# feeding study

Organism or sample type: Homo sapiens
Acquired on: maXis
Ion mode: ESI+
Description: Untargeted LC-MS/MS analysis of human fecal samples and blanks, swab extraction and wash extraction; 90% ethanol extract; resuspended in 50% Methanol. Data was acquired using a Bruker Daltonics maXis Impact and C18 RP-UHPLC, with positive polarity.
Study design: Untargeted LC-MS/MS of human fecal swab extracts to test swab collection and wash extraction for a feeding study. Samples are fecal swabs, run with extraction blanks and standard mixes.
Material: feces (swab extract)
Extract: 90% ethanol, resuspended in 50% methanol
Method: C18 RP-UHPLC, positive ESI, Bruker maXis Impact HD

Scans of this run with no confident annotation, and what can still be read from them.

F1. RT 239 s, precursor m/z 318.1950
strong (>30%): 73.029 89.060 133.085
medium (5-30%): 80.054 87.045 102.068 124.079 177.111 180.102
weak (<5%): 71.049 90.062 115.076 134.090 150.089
Fragments with one fitting formula: 89.060 C4H9O2+, 87.045 C4H7O2+, 73.029 C3H5O2+. Often a marker: 89.060 (polyethylene glycol unit); isomers are possible.

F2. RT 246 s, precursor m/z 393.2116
strong (>30%): 87.044 [C4H7O2+] 89.060 [C4H9O2+] 99.044 [C5H7O2+] 111.044 [C6H7O2+] 133.086 [C6H13O3+] 197.081 [C10H13O4+ (loss of C6H21NaO5)] 303.143 305.157 331.174 347.169 [C14H28NaO8+ (loss of C2H6O)] 349.184 375.200 [C16H32NaO8+ (loss of H2O)] 391.196 393.210 [C16H34NaO9+ precursor]
Tentative composition C16H34NaO9+. Confidence 0.49.

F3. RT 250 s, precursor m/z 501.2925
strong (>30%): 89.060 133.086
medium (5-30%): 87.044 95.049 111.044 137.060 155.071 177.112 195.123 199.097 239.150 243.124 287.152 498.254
Fragments with one fitting formula: 89.060 C4H9O2+, 87.044 C4H7O2+. Often a marker: 89.060 (polyethylene glycol unit); isomers are possible. Candidate ion formulas, none certain: C22H45O12+ (score 0.11, explains 89%).

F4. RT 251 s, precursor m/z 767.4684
strong (>30%): 89.060 [C4H9O2+] 133.086 [C6H13O3+] 177.113 [C8H17O4+]
medium (5-30%): 87.045 [C4H7O2+] 131.071 [C6H11O3+] 134.090 175.097 [C8H15O4+] 221.139 [C10H21O5+]
weak (<5%): 90.062 117.091 178.116 265.165 309.193 767.469 [C34H71O18+ precursor]
Tentatively HO-PEG17-OH, OCCOCCOCCOCCOCCOCCOCCOCCOCCOCCOCCOCCOCCOCCOCCOCCOCCO (C34H70O18, [M+H]+). Class: Organooxygen compounds. Confidence 0.54.
Chance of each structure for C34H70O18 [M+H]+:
HO-PEG17-OH, OCCOCCOCCOCCOCCOCCOCCOCCOCCOCCOCCOCCOCCOCCOCCOCCOCCO, p=0.54
none of these, p=0.46

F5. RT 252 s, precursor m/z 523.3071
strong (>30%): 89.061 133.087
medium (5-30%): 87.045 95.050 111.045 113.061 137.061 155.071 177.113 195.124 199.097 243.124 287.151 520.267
Fragments with one fitting formula: 113.061 C6H9O2+, 89.061 C4H9O2+, 87.045 C4H7O2+. Often a marker: 89.061 (polyethylene glycol unit); isomers are possible. Candidate ion formulas, none certain: C29H47O6S+ (score 0.13, explains 89%); C25H47O11+ (score 0.11, explains 89%).

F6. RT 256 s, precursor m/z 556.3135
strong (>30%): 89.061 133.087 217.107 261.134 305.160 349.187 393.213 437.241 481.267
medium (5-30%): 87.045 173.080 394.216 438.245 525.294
Fragments with one fitting formula: 89.061 C4H9O2+, 87.045 C4H7O2+. Often a marker: 89.061 (polyethylene glycol unit); isomers are possible. Candidate ion formulas, none certain: C28H46NO10+ (score 0.08, explains 100%).

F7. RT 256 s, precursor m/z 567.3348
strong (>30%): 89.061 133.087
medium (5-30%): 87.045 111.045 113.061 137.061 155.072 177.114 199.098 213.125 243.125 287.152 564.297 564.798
Fragments with one fitting formula: 113.061 C6H9O2+, 89.061 C4H9O2+, 87.045 C4H7O2+. Often a marker: 89.061 (polyethylene glycol unit); isomers are possible.

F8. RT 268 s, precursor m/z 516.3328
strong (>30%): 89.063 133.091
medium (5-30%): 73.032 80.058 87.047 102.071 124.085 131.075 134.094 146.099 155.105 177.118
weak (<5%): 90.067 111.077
Tentative composition C23H50NO11+. The call may need more than this one scan. Much of the strong signal is not assigned to this ion.

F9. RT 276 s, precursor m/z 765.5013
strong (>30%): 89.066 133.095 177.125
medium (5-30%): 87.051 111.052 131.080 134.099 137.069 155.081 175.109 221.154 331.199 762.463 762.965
Fragments with one fitting formula: 133.095 C5H13N2O2+, 131.080 C5H11N2O2+.

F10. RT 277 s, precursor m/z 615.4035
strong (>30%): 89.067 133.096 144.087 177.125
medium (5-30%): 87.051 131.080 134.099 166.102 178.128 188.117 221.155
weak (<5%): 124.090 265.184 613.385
Fragments with one fitting formula: 133.096 C5H13N2O2+, 131.080 C5H11N2O2+.

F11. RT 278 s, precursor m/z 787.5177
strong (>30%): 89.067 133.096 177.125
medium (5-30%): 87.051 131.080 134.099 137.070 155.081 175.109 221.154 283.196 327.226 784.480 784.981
Fragments with one fitting formula: 133.096 C5H13N2O2+, 131.080 C5H11N2O2+.

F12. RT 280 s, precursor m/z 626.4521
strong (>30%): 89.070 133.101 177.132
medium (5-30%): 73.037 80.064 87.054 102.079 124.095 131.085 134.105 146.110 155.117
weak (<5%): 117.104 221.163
Fragments with one fitting formula: 133.101 C10H13+, 89.070 C3H9N2O+, 87.054 C3H7N2O+.

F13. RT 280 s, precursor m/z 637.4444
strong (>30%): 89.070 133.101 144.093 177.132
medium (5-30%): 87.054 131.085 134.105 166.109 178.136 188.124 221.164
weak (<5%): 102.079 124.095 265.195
Fragments with one fitting formula: 133.101 C10H13+, 89.070 C3H9N2O+, 87.054 C3H7N2O+.

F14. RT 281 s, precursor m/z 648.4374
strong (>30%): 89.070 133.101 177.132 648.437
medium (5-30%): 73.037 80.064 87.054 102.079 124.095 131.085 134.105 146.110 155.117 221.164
Fragments with one fitting formula: 133.101 C10H13+, 89.070 C3H9N2O+, 87.054 C3H7N2O+.

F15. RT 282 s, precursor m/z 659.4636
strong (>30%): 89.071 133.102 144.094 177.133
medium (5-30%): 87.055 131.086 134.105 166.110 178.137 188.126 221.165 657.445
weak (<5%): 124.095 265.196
Fragments with one fitting formula: 131.086 C10H11+, 89.071 C3H9N2O+, 87.055 C3H7N2O+.

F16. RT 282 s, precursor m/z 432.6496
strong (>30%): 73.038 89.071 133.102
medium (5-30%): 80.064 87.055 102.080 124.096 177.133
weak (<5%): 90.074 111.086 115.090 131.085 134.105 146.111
Fragments with one fitting formula: 89.071 C3H9N2O+, 87.055 C3H7N2O+, 73.038 C2H5N2O+.

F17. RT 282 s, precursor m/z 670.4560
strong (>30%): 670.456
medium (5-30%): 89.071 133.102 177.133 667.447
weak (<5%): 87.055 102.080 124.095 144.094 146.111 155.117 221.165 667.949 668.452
Fragments with one fitting formula: 89.071 C3H9N2O+, 87.055 C3H7N2O+.

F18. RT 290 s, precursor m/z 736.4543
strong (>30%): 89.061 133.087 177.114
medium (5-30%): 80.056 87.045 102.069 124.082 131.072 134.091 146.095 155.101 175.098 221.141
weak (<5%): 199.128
Fragments with one fitting formula: 89.061 C4H9O2+, 87.045 C4H7O2+. Often a marker: 89.061 (polyethylene glycol unit); isomers are possible.

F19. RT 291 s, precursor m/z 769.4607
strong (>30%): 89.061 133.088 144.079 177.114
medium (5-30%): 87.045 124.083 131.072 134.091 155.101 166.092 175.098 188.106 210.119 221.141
Fragments with one fitting formula: 89.061 C4H9O2+, 87.045 C4H7O2+. Often a marker: 89.061 (polyethylene glycol unit); isomers are possible.

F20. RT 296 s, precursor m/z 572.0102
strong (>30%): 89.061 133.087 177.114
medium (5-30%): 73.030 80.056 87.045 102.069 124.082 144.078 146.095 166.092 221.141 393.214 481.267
Fragments with one fitting formula: 89.061 C4H9O2+, 87.045 C4H7O2+, 73.030 C3H5O2+. Often a marker: 89.061 (polyethylene glycol unit); isomers are possible.

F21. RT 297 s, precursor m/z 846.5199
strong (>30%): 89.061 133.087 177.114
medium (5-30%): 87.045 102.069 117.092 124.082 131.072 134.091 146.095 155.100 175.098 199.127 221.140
Fragments with one fitting formula: 117.092 C6H13O2+, 89.061 C4H9O2+, 87.045 C4H7O2+. Often a marker: 89.061 (polyethylene glycol unit); isomers are possible.

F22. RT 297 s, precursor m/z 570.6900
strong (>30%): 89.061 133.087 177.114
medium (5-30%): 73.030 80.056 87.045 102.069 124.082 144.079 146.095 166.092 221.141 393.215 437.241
Fragments with one fitting formula: 89.061 C4H9O2+, 87.045 C4H7O2+, 73.030 C3H5O2+. Often a marker: 89.061 (polyethylene glycol unit); isomers are possible.

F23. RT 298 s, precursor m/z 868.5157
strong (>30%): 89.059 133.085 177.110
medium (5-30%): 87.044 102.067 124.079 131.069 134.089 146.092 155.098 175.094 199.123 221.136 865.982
Fragments with one fitting formula: 89.059 C4H9O2+, 87.044 C4H7O2+. Often a marker: 89.059 (polyethylene glycol unit); isomers are possible.

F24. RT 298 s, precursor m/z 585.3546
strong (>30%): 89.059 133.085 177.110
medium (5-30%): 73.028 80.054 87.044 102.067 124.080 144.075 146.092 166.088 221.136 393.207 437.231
Fragments with one fitting formula: 89.059 C4H9O2+, 87.044 C4H7O2+, 73.028 C3H5O2+. Often a marker: 89.059 (polyethylene glycol unit); isomers are possible.

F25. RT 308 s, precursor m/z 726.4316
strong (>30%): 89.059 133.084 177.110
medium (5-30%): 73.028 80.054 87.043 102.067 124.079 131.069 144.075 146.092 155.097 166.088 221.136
Fragments with one fitting formula: 89.059 C4H9O2+, 87.043 C4H7O2+, 73.028 C3H5O2+. Often a marker: 89.059 (polyethylene glycol unit); isomers are possible.

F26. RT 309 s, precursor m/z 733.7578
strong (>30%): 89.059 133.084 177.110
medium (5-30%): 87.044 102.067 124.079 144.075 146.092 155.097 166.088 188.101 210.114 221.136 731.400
Fragments with one fitting formula: 89.059 C4H9O2+, 87.044 C4H7O2+. Often a marker: 89.059 (polyethylene glycol unit); isomers are possible.

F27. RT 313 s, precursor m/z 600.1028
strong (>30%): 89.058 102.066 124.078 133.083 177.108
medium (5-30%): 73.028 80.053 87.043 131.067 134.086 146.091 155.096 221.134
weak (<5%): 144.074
Fragments with one fitting formula: 89.058 C4H9O2+, 87.043 C4H7O2+, 73.028 C3H5O2+. Often a marker: 89.058 (polyethylene glycol unit); isomers are possible.

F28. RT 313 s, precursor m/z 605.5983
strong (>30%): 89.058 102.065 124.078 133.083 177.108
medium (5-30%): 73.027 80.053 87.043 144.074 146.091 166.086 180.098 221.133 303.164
Fragments with one fitting formula: 89.058 C4H9O2+, 87.043 C4H7O2+, 73.027 C3H5O2+. Often a marker: 89.058 (polyethylene glycol unit); isomers are possible.

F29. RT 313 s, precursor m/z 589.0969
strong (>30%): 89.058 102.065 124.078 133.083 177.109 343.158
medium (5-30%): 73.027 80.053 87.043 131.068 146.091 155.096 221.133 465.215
Fragments with one fitting formula: 146.091 C5H12N3O2+, 89.058 C4H9O2+, 87.043 C4H7O2+, 73.027 C3H5O2+. Often a marker: 89.058 (polyethylene glycol unit); isomers are possible.
